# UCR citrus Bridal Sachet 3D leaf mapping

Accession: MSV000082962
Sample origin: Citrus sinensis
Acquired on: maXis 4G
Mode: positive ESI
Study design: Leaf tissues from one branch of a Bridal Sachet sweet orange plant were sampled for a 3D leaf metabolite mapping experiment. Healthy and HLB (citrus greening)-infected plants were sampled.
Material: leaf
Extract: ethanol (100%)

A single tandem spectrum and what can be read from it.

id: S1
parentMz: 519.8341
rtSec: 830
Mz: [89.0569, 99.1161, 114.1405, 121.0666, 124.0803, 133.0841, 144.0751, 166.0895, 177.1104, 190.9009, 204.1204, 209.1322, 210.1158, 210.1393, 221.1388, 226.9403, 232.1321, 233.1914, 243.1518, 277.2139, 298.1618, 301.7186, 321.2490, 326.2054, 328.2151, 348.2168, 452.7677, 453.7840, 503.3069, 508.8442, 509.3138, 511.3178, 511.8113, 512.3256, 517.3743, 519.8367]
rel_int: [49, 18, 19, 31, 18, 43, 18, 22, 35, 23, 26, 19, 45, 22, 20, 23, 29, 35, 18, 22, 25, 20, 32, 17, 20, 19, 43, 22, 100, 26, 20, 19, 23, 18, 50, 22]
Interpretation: Fragments with one fitting formula: 144.0751 C5H10N3O2+, 99.1161 C7H15+. Formula: undetermined. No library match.
